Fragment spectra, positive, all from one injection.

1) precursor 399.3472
57.070:100[C4H9+] 55.055:72[C4H7+] 83.086:45[C6H11+] 101.096:29[C6H13O+] 95.086:28[C7H11+] 325.274:28[C20H37O3+ loss of C4H10O] 81.070:25[C6H9+] 71.086:22[C5H11+] 121.101:18[C9H13+] 69.070:16[C5H9+] 123.117:16[C9H15+] 109.101:15[C8H13+] 97.101:14[C7H13+] 91.888:14
Result: [M+H]+ of C24H46O4; a weak lead is 2-butoxyethyl (Z,12R)-12-hydroxyoctadec-9-enoate, CCCCCCC(O)CC=CCCCCCCCC(=O)OCCOCCCC or something close to it. RT = 386 s.
Chance of each structure for C24H46O4 [M+H]+: 0.67 2-butoxyethyl (Z,12R)-12-hydroxyoctadec-9-enoate, CCCCCCC(O)CC=CCCCCCCCC(=O)OCCOCCCC; 0.33 something else

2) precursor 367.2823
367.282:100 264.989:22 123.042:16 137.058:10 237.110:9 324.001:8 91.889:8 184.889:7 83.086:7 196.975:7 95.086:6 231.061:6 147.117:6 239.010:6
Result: Small ions: 147.117 C11H15+, 95.086 C7H11+, 83.086 C6H11+. RT = 371 s

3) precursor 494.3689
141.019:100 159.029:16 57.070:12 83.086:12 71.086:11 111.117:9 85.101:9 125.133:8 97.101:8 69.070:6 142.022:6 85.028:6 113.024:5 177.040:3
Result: Small ions: 159.029 C6H7O5+, 141.019 C6H5O4+, 125.133 C9H17+, 113.024 C5H5O3+, 111.117 C8H15+, 97.101 C7H13+, 85.101 C6H13+, 85.028 C4H5O2+, 83.086 C6H11+, 71.086 C5H11+, 69.070 C5H9+, 57.070 C4H9+. RT = 286 s

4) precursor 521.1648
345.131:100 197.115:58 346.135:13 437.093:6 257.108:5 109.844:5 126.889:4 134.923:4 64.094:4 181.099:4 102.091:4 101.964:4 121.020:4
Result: Tentative formulas, best first: C24H26N4NaO8+ (score 0.15, explains 65%). RT = 220 s

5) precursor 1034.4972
287.201:100[C19H27O2+] 463.233:63[C25H35O8+] 205.123:38[C13H17O2+] 141.019:30[C6H5O4+] 191.107:28[C12H15O2+] 120.081:21[C8H10N+] 288.204:21 464.236:21 245.154:20[C16H21O2+] 70.065:17[C4H8N+] 84.045:12[C4H6NO+] 72.081:12[C4H10N+] 86.097:10[C5H12N+] 136.076:10[C8H10NO+]
Result: Likely formula C26H36O10 ([2M+NH4]+, ion C52H76NO20+). This ion alone may not settle the call. RT = 277 s

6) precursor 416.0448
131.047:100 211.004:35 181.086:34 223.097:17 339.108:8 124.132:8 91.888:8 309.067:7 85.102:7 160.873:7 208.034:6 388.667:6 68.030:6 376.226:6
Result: Small ions: 85.102 C6H13+. RT = 213 s

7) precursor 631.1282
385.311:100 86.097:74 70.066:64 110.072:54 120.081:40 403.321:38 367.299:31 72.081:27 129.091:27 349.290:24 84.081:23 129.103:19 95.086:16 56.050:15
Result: Small ions: 129.103 C6H13N2O+, 129.091 C7H13O2+, 120.081 C8H10N+, 110.072 C5H8N3+, 95.086 C7H11+, 86.097 C5H12N+, 84.081 C5H10N+, 72.081 C4H10N+, 70.066 C4H8N+, 56.050 C3H6N+. RT = 232 s

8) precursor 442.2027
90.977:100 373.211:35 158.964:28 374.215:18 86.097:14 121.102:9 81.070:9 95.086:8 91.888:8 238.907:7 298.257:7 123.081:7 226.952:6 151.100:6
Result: Small ions: 123.081 C8H11O+, 121.102 C9H13+, 95.086 C7H11+, 86.097 C5H12N+, 81.070 C6H9+. RT = 389 s

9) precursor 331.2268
295.227:100 277.216:87[C18H29O2+ loss of C3H2O] 121.102:68[C9H13+] 331.227:52[precursor] 95.086:46[C7H11+] 85.101:45[C6H13+] 109.065:44[C7H9O+] 139.112:41[C9H15O+ loss of C12H16O2] 107.086:39[C8H11+] 128.954:39 81.070:36[C6H9+] 98.984:35 97.065:34[C6H9O+] 308.869:34
Result: Composition C21H31O3+; not identified further. RT = 269 s.
Chance of each structure for C21H30O3 [M+H]+: 0.20 21-hydroxyprogesterone64-85-7, CC12CCC(=O)C=C1CCC1C2CCC2(C)C(C(=O)CO)CCC12; 0.80 something else

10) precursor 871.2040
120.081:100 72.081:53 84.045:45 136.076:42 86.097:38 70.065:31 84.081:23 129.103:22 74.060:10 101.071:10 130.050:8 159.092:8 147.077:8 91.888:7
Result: Small ions: 159.092 C10H11N2+, 147.077 C5H11N2O3+, 136.076 C8H10NO+, 130.050 C5H8NO3+, 129.103 C6H13N2O+, 120.081 C8H10N+, 101.071 C4H9N2O+, 86.097 C5H12N+, 84.081 C5H10N+, 84.045 C4H6NO+, 74.060 C3H8NO+, 72.081 C4H10N+, 70.065 C4H8N+. RT = 271 s

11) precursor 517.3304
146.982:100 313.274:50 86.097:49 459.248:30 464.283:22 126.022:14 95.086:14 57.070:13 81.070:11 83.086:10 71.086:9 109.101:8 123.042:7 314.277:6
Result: Small ions: 109.101 C8H13+, 95.086 C7H11+, 86.097 C5H12N+, 83.086 C6H11+, 81.070 C6H9+, 71.086 C5H11+, 57.070 C4H9+. RT = 306 s

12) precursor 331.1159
163.112:100[C11H15O+ loss of C5H5NaO5] 85.029:90[C4H5O2+] 331.116:77[precursor] 295.227:35 285.185:23 313.181:19 85.101:17[C6H13+] 164.115:17 267.175:16 277.217:16 135.081:16[C9H11O+ loss of C7H9NaO5] 139.112:16[C9H15O+ loss of C7H5NaO5] 81.070:15[C6H9+] 71.086:14[C5H11+]
Result: Tentative composition C16H20NaO6+. RT = 250 s

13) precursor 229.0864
183.081:100[C13H11O+ loss of CH2O2] 229.086:37[precursor] 195.139:20 184.084:18 147.117:11 121.102:8 201.092:7[C13H13O2+ loss of CO] 177.128:6 185.096:6[C13H13O+ loss of CO2] 165.128:5 137.097:5 149.133:5 107.086:5 109.065:5[C7H9O+ loss of C7H4O2]
Result: Likely formula C14H12O3 ([M+H]+, ion C14H13O3+). RT = 218 s.
Chance of each structure for C14H12O3 [M+H]+: 0.11 2-(6-methoxynaphthalen-2-yl)prop-2-enoic acid, C=C(C(=O)O)c1ccc2cc(OC)ccc2c1; 0.89 something else

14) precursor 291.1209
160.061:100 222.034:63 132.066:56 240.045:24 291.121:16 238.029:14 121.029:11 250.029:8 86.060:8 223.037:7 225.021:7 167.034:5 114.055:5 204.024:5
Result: Composition C14H20NaO5+; not identified further. This ion alone may not settle the call. Much of the strong signal is not assigned to this ion. RT = 234 s

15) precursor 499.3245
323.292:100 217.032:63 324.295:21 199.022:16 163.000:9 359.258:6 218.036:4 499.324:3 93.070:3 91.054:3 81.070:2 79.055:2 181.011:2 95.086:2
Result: Neutral losses: C6H8O6 to 323.292. Tentative formulas, best first: C25H48NaO8+ (score 0.24, explains 85%). RT = 285 s

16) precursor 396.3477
86.097:100[C5H12N+] 132.102:77[C6H14NO2+] 123.042:11 133.106:10 109.101:9[C8H13+] 209.079:8 102.904:7 331.376:7 263.953:6 333.171:6 392.136:6 236.093:6 240.785:6 52.955:6
Result: Likely formula C24H45NO3 ([M+H]+, ion C24H46NO3+). This scan alone may not settle the call. RT = 415 s

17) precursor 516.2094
157.122:100[C9H17O2+] 139.112:39[C9H15O+] 111.117:29[C8H15+] 69.070:20[C5H9+] 149.024:15[C8H5O3+] 97.101:14[C7H13+] 158.126:10 121.101:5[C9H13+] 140.115:4 97.065:4[C6H9O+] 55.055:2 112.120:2 81.070:2
Result: Tentative composition C23H34NO12+. RT = 219 s

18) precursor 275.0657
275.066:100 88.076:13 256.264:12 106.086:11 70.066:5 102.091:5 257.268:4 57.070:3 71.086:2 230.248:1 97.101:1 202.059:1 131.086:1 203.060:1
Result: Small ions: 106.086 C4H12NO2+, 88.076 C4H10NO+, 71.086 C5H11+, 70.066 C4H8N+, 57.070 C4H9+. RT = 254 s

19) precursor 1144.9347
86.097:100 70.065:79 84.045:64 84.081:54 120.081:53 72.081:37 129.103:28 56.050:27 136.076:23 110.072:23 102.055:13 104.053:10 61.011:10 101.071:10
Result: Small ions: 136.076 C8H10NO+, 129.103 C6H13N2O+, 120.081 C8H10N+, 110.072 C5H8N3+, 102.055 C4H8NO2+, 101.071 C4H9N2O+, 86.097 C5H12N+, 84.081 C5H10N+, 84.045 C4H6NO+, 72.081 C4H10N+, 70.065 C4H8N+, 56.050 C3H6N+. RT = 225 s

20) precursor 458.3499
165.091:100[C10H13O2+] 315.181:48[C16H27O6+ loss of C9H21N] 121.065:42[C8H9O+] 89.060:30 71.086:26[C5H11+] 133.086:26 90.977:17 85.101:17[C6H13+] 57.070:16[C4H9+] 185.890:8 247.205:8[C17H27O+] 93.070:7[C7H9+] 119.086:7[C9H11+] 177.113:7
Result: [M+NH4]+ of C25H44O6; a weak lead is CCCCCCCCCc1ccc(OCCOCCOCCOCCOCCO)cc1 or something close to it. RT = 348 s.
Chance of each structure for C25H44O6 [M+NH4]+: 0.28 CCCCCCC(C)(C)c1ccc(OCCOCCOCCOCCOCCO)cc1; 0.14 CCCCCCCCCc1ccc(OCCOCCOCCOCCOCCO)cc1; 0.58 something else

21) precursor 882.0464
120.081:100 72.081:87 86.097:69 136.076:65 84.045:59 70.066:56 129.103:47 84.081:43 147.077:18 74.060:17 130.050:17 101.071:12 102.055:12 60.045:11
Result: Small ions: 147.077 C5H11N2O3+, 136.076 C8H10NO+, 130.050 C5H8NO3+, 129.103 C6H13N2O+, 120.081 C8H10N+, 102.055 C4H8NO2+, 101.071 C4H9N2O+, 86.097 C5H12N+, 84.081 C5H10N+, 84.045 C4H6NO+, 74.060 C3H8NO+, 72.081 C4H10N+, 70.066 C4H8N+, 60.045 C2H6NO+. RT = 261 s

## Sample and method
Organism or sample type: Homo sapiens
Acquired on: Q Exactive
Study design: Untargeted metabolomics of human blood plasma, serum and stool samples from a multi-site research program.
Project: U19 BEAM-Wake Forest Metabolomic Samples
Keywords: Serum, Plasma, Fecal
